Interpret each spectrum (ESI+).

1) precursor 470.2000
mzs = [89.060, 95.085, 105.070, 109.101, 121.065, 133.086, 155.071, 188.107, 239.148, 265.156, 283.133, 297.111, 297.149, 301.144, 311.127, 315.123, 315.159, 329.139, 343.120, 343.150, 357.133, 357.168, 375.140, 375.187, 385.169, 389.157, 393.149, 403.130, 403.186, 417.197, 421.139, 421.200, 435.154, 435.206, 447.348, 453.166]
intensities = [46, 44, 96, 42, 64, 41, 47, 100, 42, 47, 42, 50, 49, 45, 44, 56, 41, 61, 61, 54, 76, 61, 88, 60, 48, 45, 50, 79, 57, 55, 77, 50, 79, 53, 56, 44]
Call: Composition C22H32NO10+; not identified further. A better scan would help confirm this. RT = 405 s

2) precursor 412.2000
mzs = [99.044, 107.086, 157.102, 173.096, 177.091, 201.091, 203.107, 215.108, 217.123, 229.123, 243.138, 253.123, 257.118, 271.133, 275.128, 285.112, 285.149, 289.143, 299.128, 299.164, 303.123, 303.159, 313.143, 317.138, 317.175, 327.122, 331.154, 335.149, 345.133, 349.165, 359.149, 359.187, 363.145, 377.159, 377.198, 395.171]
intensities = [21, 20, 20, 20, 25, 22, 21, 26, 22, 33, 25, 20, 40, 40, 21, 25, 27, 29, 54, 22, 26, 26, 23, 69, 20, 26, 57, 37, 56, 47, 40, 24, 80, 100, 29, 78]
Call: By mass alone: 157.102 C12H13+, 107.086 C8H11+, 99.044 C5H7O2+. RT = 400 s

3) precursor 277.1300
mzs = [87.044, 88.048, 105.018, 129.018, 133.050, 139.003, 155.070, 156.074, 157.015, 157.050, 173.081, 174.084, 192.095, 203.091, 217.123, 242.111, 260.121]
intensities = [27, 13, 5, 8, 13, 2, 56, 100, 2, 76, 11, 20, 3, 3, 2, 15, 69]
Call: Ion formula probably C12H21O7+. Much of the strong signal is not assigned to this ion. RT = 411 s

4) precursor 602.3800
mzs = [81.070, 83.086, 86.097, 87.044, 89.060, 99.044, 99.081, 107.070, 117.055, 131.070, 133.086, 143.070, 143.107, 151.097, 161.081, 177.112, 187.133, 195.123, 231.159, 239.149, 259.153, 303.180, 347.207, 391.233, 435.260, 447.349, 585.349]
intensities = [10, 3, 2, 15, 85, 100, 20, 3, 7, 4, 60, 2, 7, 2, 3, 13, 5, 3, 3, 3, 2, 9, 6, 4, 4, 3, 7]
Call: By mass alone: 143.107 C8H15O2+, 133.086 C6H13O3+, 117.055 C5H9O3+, 99.081 C6H11O+, 99.044 C5H7O2+, 89.060 C4H9O2+, 87.044 C4H7O2+, 81.070 C6H9+. Possible markers: 133.086 (polyethylene glycol unit), 89.060 (polyethylene glycol unit). Ranked ion formulas (unconfirmed): C29H58NNaO8P+ (score 0.32, explains 96%). RT = 400 s

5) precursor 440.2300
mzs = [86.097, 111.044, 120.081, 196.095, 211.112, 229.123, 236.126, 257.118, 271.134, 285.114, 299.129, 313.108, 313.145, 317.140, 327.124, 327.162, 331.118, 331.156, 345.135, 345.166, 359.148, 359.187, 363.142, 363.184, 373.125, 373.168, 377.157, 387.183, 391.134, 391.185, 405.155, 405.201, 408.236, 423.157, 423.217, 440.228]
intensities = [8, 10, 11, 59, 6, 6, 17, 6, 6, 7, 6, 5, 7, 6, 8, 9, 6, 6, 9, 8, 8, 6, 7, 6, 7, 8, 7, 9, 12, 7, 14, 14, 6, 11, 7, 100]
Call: Composition C22H34NO8+; not identified further. A better scan would help confirm this. RT = 407 s

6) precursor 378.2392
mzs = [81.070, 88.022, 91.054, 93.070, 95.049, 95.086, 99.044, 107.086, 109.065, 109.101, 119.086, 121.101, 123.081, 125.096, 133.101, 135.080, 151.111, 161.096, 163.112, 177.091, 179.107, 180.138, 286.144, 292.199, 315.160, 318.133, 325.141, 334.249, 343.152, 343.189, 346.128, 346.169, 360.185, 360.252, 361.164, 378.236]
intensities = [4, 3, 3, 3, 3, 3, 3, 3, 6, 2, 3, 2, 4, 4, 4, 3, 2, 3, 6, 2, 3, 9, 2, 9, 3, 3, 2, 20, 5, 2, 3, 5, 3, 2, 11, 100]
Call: Precursor loses CO2 to 334.249. By mass alone: 163.112 C11H15O+, 133.101 C10H13+, 125.096 C8H13O+, 123.081 C8H11O+, 121.101 C9H13+, 119.086 C9H11+, 109.101 C8H13+, 109.065 C7H9O+, 107.086 C8H11+, 99.044 C5H7O2+, 95.086 C7H11+, 95.049 C6H7O+, 93.070 C7H9+, 91.054 C7H7+, 81.070 C6H9+. RT = 402 s

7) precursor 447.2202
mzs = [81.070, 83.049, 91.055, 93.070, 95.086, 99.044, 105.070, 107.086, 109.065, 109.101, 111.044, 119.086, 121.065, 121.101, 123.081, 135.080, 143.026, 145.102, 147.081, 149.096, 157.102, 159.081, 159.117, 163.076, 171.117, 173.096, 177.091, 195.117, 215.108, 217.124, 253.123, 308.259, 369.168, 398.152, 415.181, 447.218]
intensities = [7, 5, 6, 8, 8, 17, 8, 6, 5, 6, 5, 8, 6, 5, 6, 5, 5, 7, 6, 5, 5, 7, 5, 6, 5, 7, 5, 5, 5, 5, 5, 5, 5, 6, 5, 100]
ion = ["C6H9+", "C5H7O+", "C7H7+", "C7H9+", "C7H11+", "C5H7O2+", "C8H9+", "C8H11+", "C7H9O+", "C8H13+", "C6H7O2+", "C9H11+", "C8H9O+", "C9H13+", "C8H11O+", "C9H11O+", "", "C11H13+", "C10H11O+", "C10H13O+", "C12H13+", "C11H11O+", "C12H15+", "C10H11O2+", "C13H15+", "C12H13O+", "C11H13O2+", "C15H15+", "C14H15O2+", "", "", "", "", "", "", "precursor"]
Call: Likely formula C19H36O10 ([M+Na]+, ion C19H36NaO10+). Another ion of the same compound would help confirm this. (p = 0.79). RT = 411 s

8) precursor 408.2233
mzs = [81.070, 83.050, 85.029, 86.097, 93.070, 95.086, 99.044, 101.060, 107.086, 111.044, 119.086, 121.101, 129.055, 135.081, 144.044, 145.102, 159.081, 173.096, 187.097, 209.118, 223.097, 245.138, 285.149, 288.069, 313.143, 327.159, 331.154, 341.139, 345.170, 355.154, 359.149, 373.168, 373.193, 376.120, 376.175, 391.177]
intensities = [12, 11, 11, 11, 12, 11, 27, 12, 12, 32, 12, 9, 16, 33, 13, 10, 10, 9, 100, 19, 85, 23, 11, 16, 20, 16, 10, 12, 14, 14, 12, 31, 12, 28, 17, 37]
ion = ["C6H9+", "C5H7O+", "C4H5O2+", "", "C7H9+", "C7H11+", "C5H7O2+", "C5H9O2+", "C8H11+", "C6H7O2+", "C9H11+", "C9H13+", "C6H9O3+", "C9H11O+", "", "C11H13+", "C11H11O+", "C12H13O+", "C9H15O4+", "C12H17O3+", "C12H15O4+", "C12H21O5+", "", "", "", "", "", "", "", "", "", "", "", "", "", ""]
Call: Likely formula C18H30O9 ([M+NH4]+, ion C18H34NO9+). (p = 0.81). RT = 405 s

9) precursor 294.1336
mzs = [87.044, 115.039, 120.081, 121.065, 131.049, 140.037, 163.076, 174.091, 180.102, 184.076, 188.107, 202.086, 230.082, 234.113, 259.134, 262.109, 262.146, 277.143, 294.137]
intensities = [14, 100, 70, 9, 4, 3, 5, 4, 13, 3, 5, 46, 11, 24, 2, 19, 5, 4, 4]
ion = ["C4H7O2+", "C5H7O3+", "C8H10N+ phenylalanine immonium", "C8H9O+", "", "", "C10H11O2+", "", "C10H14NO2+", "", "C12H14NO+", "C12H12NO2+", "C13H12NO3+", "C13H16NO3+", "", "", "", "", "precursor"]
Call: Likely COC(=O)CCC(=O)NC(Cc1ccccc1)C(=O)OC (C15H19NO5, [M+H]+). Likely class: Carboxylic acids and derivatives. (p = 0.73). RT = 404 s.
Candidates for C15H19NO5 [M+H]+, with the chance of each: COC(=O)CCC(=O)NC(Cc1ccccc1)C(=O)OC, p=73%; other, p=27%

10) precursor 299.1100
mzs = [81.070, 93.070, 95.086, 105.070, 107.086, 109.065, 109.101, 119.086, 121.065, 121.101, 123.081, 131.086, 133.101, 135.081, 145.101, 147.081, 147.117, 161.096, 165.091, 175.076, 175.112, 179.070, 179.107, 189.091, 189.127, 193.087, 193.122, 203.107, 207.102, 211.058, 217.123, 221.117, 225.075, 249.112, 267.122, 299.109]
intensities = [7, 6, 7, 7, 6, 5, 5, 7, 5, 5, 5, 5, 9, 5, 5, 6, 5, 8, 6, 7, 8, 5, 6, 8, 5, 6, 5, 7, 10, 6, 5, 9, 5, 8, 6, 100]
ion = ["C6H9+", "C7H9+", "C7H11+", "C8H9+", "C8H11+", "C7H9O+", "C8H13+", "C9H11+", "C8H9O+", "C9H13+", "C8H11O+", "C10H11+", "C10H13+", "C9H11O+", "C11H13+", "C10H11O+", "C11H15+", "C11H13O+", "C10H13O2+", "C11H11O2+", "", "C10H11O3+", "C11H15O2+", "", "", "C11H13O3+", "", "", "C12H15O3+", "C8H12NaO5+", "", "", "", "", "", "precursor"]
Call: Ion formula probably C12H20NaO7+. Another ion of the same compound would help confirm this. (p = 0.77). RT = 410 s

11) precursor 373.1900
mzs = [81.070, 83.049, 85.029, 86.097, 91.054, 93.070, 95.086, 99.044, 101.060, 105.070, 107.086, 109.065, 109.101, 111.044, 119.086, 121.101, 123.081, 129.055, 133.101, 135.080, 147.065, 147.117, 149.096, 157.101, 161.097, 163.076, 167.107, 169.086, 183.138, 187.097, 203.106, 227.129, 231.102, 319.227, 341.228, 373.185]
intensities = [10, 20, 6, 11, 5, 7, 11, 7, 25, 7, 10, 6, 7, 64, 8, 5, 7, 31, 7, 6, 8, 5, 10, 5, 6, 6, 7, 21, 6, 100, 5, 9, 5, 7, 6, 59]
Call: Possibly a dimer of the ion at 187.097. By mass alone: 169.086 C9H13O3+, 167.107 C10H15O2+, 157.101 C12H13+, 149.096 C10H13O+, 147.117 C11H15+, 147.065 C6H11O4+, 135.080 C9H11O+, 133.101 C10H13+, 129.055 C6H9O3+, 123.081 C8H11O+, 121.101 C9H13+, 119.086 C9H11+, 111.044 C6H7O2+, 109.101 C8H13+, 109.065 C7H9O+, 107.086 C8H11+, 105.070 C8H9+, 101.060 C5H9O2+, 99.044 C5H7O2+, 95.086 C7H11+, 93.070 C7H9+, 91.054 C7H7+, 86.097 C5H12N+, 85.029 C4H5O2+, 83.049 C5H7O+, 81.070 C6H9+. RT = 409 s

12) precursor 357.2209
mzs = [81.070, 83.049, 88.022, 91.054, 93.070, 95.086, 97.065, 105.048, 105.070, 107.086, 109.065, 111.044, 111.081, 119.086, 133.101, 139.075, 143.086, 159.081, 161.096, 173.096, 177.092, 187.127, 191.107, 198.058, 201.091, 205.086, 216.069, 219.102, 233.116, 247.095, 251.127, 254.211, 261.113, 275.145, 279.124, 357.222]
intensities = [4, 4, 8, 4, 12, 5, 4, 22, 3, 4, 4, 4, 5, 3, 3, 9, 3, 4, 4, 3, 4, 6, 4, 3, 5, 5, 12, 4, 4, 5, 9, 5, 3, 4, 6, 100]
ion = ["C6H9+", "C5H7O+", "C3H6NS+", "C7H7+", "C7H9+", "C7H11+", "C6H9O+", "C3H9N2S+", "C8H9+", "C8H11+", "C7H9O+", "C6H7O2+", "C7H11O+", "C9H11+", "C10H13+", "C8H11O2+", "C11H11+", "C11H11O+", "C11H13O+", "C12H13O+", "C11H13O2+", "C9H19N2S+", "C12H15O2+", "C9H12NO2S+", "", "", "C9H14NO3S+", "", "", "", "", "C15H28NO2+", "", "", "", "precursor"]
Call: Ion formula probably C18H33N2O3S+. (p = 0.65). RT = 406 s

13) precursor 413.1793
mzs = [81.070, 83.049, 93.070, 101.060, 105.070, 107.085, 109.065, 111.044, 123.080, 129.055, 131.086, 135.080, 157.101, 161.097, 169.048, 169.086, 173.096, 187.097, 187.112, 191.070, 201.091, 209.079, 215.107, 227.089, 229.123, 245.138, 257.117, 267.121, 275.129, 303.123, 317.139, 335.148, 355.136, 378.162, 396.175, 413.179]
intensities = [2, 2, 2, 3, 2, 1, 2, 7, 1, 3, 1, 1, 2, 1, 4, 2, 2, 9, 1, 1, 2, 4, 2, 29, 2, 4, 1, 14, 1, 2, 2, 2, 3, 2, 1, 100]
ion = ["C6H9+", "C5H7O+", "C7H9+", "C5H9O2+", "C8H9+", "C8H11+", "C7H9O+", "C6H7O2+", "C8H11O+", "C6H9O3+", "C10H11+", "C9H11O+", "C12H13+", "C11H13O+", "C6H10NaO4+", "C9H13O3+", "C12H13O+", "C9H15O4+", "C13H15O+", "C11H11O3+", "C13H13O2+", "C9H14NaO4+", "C14H15O2+", "C9H16NaO5+", "C15H17O2+", "C12H21O5+", "C16H17O3+", "C12H20NaO5+", "C16H19O4+", "C17H19O5+", "C18H21O5+", "", "C15H24NaO8+", "", "", "precursor"]
Call: Likely formula C18H30O9 ([M+Na]+, ion C18H30NaO9+). (p = 0.89). RT = 407 s

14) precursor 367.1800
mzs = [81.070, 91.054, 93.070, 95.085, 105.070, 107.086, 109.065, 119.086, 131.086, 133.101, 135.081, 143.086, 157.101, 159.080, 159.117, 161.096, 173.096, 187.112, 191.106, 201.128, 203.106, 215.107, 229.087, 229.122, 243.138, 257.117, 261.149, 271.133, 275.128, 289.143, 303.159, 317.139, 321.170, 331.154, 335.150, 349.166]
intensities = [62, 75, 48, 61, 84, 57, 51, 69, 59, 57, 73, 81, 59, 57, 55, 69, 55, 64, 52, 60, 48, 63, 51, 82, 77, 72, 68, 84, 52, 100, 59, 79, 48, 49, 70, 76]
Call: Reads as calcium adduct ion (CaC18H31O5+). (p = 0.52). RT = 410 s

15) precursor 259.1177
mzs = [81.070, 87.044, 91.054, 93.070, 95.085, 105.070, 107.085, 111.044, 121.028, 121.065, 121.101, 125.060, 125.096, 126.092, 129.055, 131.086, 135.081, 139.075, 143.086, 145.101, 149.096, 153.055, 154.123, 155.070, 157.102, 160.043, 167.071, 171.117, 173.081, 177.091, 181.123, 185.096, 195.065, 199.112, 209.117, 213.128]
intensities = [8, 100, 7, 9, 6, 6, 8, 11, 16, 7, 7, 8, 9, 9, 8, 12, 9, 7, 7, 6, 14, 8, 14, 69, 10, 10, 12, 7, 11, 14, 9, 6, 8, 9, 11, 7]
ion = ["C6H9+", "C4H7O2+", "C7H7+", "C7H9+", "C7H11+", "C8H9+", "C8H11+", "C6H7O2+", "C7H5O2+", "C8H9O+", "C9H13+", "C7H9O2+", "C8H13O+", "", "C6H9O3+", "C10H11+", "C9H11O+", "C8H11O2+", "C11H11+", "C11H13+", "C10H13O+", "C8H9O3+", "", "C8H11O3+", "", "", "C9H11O3+", "", "C8H13O4+", "C11H13O2+", "C11H17O2+", "", "C10H11O4+", "", "", ""]
Call: Likely formula C12H18O6 ([M+H]+, ion C12H19O6+). (p = 0.86). RT = 411 s

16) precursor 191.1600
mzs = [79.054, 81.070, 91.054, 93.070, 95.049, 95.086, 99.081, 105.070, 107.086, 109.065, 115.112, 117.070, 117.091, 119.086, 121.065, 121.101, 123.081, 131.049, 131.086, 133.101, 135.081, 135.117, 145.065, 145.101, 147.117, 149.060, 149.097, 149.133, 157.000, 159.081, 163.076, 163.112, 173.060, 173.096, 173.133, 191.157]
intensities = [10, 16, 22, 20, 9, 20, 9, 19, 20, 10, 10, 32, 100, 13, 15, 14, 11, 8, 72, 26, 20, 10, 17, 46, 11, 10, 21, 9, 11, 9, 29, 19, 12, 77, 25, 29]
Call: Unassigned. RT = 405 s

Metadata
Source given for the study: environmental samples
MS platform: Q Exactive
Preparation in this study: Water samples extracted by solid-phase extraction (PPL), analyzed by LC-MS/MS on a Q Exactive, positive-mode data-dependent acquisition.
Setting: coral reef, Moorea
Material: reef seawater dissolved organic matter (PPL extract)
Extract: solid-phase extraction (PPL)
Study: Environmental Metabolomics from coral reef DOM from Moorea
